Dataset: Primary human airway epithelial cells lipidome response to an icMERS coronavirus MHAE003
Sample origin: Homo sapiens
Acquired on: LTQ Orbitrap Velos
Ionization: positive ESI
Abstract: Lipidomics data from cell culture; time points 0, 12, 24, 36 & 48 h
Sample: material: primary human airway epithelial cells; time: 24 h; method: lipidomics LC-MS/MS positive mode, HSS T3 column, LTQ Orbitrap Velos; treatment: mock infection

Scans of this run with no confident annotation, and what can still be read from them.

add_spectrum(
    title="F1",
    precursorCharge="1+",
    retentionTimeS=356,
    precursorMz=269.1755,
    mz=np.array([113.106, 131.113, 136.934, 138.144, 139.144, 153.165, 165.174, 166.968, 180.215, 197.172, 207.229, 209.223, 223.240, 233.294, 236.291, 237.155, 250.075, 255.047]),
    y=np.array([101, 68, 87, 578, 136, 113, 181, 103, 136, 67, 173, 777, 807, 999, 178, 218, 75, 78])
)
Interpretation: The ion is C15H25O4+. This scan alone may not settle the call. Much of the strong signal is not assigned to this ion.

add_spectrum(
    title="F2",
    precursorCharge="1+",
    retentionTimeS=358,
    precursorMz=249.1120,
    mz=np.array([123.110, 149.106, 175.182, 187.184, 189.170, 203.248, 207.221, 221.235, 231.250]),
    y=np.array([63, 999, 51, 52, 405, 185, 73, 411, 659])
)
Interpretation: The ion is C14H17O4+. This scan alone may not settle the call. Much of the strong signal is not assigned to this ion.

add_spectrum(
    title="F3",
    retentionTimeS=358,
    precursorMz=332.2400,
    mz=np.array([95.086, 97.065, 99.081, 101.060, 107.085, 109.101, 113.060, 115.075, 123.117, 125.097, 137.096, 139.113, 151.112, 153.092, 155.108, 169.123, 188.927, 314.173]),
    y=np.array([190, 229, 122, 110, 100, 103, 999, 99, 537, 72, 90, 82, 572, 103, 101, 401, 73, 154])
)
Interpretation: Fragments with one fitting formula: 125.097 C8H13O+, 123.117 C9H15+, 109.101 C8H13+, 107.085 C8H11+, 101.060 C5H9O2+, 95.086 C7H11+.

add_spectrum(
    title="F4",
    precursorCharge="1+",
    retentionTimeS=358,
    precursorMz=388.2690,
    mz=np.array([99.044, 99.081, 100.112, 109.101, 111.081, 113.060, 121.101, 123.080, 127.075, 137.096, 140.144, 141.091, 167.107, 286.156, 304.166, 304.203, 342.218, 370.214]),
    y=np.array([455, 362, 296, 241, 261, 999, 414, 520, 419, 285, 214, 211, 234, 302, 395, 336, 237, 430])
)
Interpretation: Fragments with one fitting formula: 140.144 C9H18N+, 121.101 C9H13+, 109.101 C8H13+, 100.112 C6H14N+. Tentative formulas, best first: C20H38NO6+ (80% of fragment height).

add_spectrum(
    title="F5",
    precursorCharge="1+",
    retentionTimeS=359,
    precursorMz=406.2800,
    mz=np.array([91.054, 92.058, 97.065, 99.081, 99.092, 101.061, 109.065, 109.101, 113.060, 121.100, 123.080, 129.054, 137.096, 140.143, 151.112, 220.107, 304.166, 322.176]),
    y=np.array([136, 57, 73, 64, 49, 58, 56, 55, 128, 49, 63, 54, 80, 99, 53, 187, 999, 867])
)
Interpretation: Fragments with one fitting formula: 151.112 C10H15O+, 140.143 C9H18N+, 109.101 C8H13+, 91.054 C7H7+.

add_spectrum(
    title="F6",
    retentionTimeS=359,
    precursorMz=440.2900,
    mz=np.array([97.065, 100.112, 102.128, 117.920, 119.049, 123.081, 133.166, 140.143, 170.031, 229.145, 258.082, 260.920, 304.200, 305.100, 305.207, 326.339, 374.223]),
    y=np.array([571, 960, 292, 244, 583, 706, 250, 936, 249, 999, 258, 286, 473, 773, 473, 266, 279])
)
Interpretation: Fragments with one fitting formula: 140.143 C9H18N+, 102.128 C6H16N+, 100.112 C6H14N+, 97.065 C6H9O+.

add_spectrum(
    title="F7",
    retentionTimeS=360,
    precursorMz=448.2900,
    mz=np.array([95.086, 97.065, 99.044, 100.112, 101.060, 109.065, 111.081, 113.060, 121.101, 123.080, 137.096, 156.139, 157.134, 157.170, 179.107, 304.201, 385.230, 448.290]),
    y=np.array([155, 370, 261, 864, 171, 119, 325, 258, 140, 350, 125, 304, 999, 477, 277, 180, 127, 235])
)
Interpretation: Tentative composition C22H42NO8+. This scan alone may not settle the call. Confidence 0.76.
Fragment ions: m/z 448.290 C22H42NO8+ precursor; m/z 179.107 C11H15O2+; m/z 156.139 C9H18NO+; m/z 137.096 C9H13O+; m/z 123.080 C8H11O+; m/z 121.101 C9H13+; m/z 113.060 C6H9O2+; m/z 111.081 C7H11O+; m/z 109.065 C7H9O+; m/z 101.060 C5H9O2+; m/z 100.112 C6H14N+; m/z 99.044 C5H7O2+; m/z 97.065 C6H9O+; m/z 95.086 C7H11+

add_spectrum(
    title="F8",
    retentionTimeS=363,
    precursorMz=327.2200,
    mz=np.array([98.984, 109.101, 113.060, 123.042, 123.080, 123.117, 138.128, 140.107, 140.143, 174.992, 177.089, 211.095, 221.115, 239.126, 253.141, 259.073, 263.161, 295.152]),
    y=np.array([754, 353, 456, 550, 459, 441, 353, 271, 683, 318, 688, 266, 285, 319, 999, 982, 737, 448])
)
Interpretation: Fragments with one fitting formula: 140.143 C9H18N+, 138.128 C9H16N+, 123.117 C9H15+, 109.101 C8H13+.

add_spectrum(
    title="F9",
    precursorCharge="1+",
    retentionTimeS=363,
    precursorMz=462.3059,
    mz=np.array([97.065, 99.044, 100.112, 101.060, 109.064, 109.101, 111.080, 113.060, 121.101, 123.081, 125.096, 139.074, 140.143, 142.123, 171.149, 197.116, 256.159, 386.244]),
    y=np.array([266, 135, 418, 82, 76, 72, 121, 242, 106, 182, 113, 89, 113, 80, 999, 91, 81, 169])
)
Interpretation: Fragments with one fitting formula: 140.143 C9H18N+, 121.101 C9H13+, 109.101 C8H13+, 100.112 C6H14N+.

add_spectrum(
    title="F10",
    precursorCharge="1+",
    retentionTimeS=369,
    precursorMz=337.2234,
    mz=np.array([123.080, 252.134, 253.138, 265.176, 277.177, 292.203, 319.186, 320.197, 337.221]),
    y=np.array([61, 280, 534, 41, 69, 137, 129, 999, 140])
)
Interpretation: Mass differences fit NH3 to 320.197, CH3NO to 292.203.

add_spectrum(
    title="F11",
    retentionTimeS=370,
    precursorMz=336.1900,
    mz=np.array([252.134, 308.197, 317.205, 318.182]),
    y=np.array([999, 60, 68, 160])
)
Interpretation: Mass differences fit H2O to 318.182. Tentative formulas, best first: C17H26N3O4+ (81% of fragment height). Top candidate: [M+H]+ of C17H25N3O4. Under C17H26N3O4+: main product ions: 318.182 C17H24N3O3+, 308.197 C16H26N3O3+, 252.134 C12H18N3O3+.

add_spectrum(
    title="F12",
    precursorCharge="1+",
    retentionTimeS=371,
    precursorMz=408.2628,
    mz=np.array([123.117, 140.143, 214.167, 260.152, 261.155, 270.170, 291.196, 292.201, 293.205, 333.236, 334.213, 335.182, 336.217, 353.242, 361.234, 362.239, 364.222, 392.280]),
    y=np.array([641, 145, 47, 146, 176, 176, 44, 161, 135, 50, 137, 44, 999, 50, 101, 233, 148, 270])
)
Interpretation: Fragments with one fitting formula: 140.143 C9H18N+, 123.117 C9H15+.

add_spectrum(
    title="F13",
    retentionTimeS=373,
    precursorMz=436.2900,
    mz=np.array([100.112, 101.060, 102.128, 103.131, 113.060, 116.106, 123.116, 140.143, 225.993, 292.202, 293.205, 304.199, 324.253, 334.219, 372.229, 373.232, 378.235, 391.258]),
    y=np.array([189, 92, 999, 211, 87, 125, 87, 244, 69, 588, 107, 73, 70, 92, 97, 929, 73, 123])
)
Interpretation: Fragments with one fitting formula: 140.143 C9H18N+, 123.116 C9H15+, 102.128 C6H16N+, 101.060 C5H9O2+, 100.112 C6H14N+.

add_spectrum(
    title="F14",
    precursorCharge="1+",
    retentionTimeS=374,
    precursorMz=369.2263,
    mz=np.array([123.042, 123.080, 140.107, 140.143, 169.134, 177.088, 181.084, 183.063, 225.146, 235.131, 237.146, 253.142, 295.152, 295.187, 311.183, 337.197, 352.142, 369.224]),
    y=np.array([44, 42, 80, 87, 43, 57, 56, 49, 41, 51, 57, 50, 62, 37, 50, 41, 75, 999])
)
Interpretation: Fragments with one fitting formula: 140.143 C9H18N+.

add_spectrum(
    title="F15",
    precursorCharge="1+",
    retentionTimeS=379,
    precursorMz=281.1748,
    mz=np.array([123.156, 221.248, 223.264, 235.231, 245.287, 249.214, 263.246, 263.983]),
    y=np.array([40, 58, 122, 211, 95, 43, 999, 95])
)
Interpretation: The ion is C16H25O4+. This scan alone may not settle the call. Much of the strong signal is not assigned to this ion.
